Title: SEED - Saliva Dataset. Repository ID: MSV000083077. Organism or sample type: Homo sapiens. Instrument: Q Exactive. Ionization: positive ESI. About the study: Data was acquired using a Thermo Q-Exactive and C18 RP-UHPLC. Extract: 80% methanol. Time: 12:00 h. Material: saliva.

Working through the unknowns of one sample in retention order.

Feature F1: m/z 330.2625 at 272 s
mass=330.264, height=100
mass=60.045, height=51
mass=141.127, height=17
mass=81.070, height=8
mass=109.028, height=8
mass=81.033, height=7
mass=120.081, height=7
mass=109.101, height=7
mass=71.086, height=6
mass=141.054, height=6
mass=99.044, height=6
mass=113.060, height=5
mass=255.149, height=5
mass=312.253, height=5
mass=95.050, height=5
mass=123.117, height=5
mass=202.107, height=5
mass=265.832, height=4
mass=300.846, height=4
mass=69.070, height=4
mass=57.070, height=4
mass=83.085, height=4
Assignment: Likely formula C18H35NO4 ([M+H]+, ion C18H36NO4+).
Annotated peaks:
  m/z 330.264 precursor
  m/z 312.253 C18H34NO3+
  m/z 202.107 C9H16NO4+
  m/z 141.127 C9H17O+
  m/z 141.054 C7H9O3+
  m/z 123.117 C9H15+
  m/z 120.081 C8H10N+
  m/z 113.060 C6H9O2+
  m/z 109.101 C8H13+
  m/z 109.028 C6H5O2+
  m/z 99.044 C5H7O2+
  m/z 95.050 C6H7O+
  m/z 83.085 C6H11+
  m/z 81.070 C6H9+
  m/z 81.033 C5H5O+
  m/z 71.086 C5H11+
  m/z 69.070 C5H9+
  m/z 60.045 C2H6NO+
  m/z 57.070 C4H9+

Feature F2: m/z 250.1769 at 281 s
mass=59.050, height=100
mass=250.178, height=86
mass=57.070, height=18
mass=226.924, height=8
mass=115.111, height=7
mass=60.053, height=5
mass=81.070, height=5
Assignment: Likely formula C13H25NO2 ([M+Na]+, ion C13H25NNaO2+). This ion alone may not settle the call.
Annotated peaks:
  m/z 250.178 precursor
  m/z 115.111 C7H15O+
  m/z 81.070 C6H9+
  m/z 59.050 C3H7O+
  m/z 57.070 C4H9+

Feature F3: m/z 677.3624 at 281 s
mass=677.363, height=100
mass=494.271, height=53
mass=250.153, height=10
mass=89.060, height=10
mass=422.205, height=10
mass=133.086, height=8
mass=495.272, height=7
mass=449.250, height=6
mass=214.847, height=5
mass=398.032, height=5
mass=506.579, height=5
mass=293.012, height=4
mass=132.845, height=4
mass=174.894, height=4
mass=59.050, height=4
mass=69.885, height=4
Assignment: Ion formula probably C34H50N6NaO7+.
Annotated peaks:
  m/z 677.363 precursor
  m/z 293.012 C8H6N4NaO7+
  m/z 250.153 C11H21N3NaO2+
  m/z 59.050 C3H7O+

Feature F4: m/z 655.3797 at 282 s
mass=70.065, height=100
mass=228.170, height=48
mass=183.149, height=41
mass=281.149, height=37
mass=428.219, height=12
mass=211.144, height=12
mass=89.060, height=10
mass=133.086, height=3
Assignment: Low-mass fragments fit 89.060 C4H9O2+, 70.065 C4H8N+. No confident formula. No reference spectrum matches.

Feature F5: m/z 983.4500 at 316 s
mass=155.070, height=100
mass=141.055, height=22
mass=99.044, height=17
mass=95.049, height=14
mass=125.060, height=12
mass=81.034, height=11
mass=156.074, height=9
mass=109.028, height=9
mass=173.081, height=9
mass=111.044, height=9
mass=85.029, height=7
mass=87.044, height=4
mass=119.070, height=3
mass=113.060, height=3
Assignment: Low-mass fragments fit 155.070 C8H11O3+, 141.055 C7H9O3+, 125.060 C7H9O2+, 111.044 C6H7O2+, 109.028 C6H5O2+, 99.044 C5H7O2+, 95.049 C6H7O+, 85.029 C4H5O2+, 81.034 C5H5O+. No confident formula. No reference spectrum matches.

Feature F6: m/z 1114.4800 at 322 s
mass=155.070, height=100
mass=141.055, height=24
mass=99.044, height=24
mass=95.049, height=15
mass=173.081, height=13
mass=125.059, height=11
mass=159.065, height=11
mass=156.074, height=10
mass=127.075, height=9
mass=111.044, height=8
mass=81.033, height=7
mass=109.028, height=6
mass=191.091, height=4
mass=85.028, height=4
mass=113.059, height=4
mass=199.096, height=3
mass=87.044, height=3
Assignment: Low-mass fragments fit 173.081 C8H13O4+, 159.065 C7H11O4+, 155.070 C8H11O3+, 141.055 C7H9O3+, 127.075 C7H11O2+, 111.044 C6H7O2+, 109.028 C6H5O2+, 99.044 C5H7O2+, 95.049 C6H7O+, 81.033 C5H5O+. No confident formula. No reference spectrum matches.

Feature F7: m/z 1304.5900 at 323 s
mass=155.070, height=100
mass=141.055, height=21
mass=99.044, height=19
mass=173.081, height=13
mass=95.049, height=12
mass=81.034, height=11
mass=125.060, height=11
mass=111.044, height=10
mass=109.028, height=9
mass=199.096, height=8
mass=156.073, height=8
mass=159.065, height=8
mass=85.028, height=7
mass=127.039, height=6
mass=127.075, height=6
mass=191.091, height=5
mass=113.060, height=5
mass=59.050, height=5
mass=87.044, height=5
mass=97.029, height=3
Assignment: Low-mass fragments fit 159.065 C7H11O4+, 155.070 C8H11O3+, 141.055 C7H9O3+, 127.075 C7H11O2+, 127.039 C6H7O3+, 125.060 C7H9O2+, 113.060 C6H9O2+, 111.044 C6H7O2+, 109.028 C6H5O2+, 99.044 C5H7O2+, 95.049 C6H7O+, 85.028 C4H5O2+, 81.034 C5H5O+, 59.050 C3H7O+. No confident formula. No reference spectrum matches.

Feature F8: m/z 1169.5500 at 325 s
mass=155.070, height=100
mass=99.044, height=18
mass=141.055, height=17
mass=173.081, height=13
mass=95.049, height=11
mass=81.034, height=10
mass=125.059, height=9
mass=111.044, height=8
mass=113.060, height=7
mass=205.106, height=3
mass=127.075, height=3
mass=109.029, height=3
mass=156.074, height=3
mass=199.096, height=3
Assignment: Low-mass fragments fit 155.070 C8H11O3+, 141.055 C7H9O3+, 125.059 C7H9O2+, 113.060 C6H9O2+, 111.044 C6H7O2+, 95.049 C6H7O+, 81.034 C5H5O+. No confident formula. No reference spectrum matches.

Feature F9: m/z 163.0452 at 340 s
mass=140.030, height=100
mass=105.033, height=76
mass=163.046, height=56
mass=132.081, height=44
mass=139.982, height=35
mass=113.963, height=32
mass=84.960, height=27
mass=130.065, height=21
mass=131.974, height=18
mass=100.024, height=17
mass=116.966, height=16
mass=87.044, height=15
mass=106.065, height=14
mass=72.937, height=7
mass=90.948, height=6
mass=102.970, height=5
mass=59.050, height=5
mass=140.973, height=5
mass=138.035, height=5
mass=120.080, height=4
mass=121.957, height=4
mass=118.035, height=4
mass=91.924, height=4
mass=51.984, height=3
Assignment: Low-mass fragments fit 130.065 C9H8N+. No confident formula. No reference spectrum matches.

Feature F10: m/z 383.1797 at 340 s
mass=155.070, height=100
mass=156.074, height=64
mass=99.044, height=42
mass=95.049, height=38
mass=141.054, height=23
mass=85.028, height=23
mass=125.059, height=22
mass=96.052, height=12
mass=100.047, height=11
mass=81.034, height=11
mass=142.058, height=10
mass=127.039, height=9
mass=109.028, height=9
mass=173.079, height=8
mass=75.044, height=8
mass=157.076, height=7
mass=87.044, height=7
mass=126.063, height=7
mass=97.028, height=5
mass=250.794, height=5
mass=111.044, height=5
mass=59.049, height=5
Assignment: Low-mass fragments fit 155.070 C8H11O3+, 141.054 C7H9O3+, 125.059 C7H9O2+, 97.028 C5H5O2+, 95.049 C6H7O+, 87.044 C4H7O2+, 85.028 C4H5O2+, 81.034 C5H5O+, 75.044 C3H7O2+. No confident formula. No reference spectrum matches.

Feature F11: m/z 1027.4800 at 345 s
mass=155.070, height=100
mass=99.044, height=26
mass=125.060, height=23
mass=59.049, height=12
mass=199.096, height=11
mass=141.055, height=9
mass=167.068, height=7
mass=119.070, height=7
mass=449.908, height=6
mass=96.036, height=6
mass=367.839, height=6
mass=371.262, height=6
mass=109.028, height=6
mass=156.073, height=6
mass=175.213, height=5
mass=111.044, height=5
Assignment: Low-mass fragments fit 141.055 C7H9O3+, 125.060 C7H9O2+, 119.070 C5H11O3+, 111.044 C6H7O2+, 109.028 C6H5O2+, 99.044 C5H7O2+, 59.049 C3H7O+. No confident formula. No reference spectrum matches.

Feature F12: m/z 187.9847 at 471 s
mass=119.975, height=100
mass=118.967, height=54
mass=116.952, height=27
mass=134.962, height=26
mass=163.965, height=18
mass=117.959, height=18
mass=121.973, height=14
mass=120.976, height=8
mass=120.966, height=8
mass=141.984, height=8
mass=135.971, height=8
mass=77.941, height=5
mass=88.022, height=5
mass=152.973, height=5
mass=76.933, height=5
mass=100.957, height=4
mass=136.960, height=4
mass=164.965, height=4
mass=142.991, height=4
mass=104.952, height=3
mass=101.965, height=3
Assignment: Likely inorganic or metal-containing ion.

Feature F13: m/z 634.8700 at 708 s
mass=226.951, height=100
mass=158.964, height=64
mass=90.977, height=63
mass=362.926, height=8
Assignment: Likely inorganic or metal-containing ion.
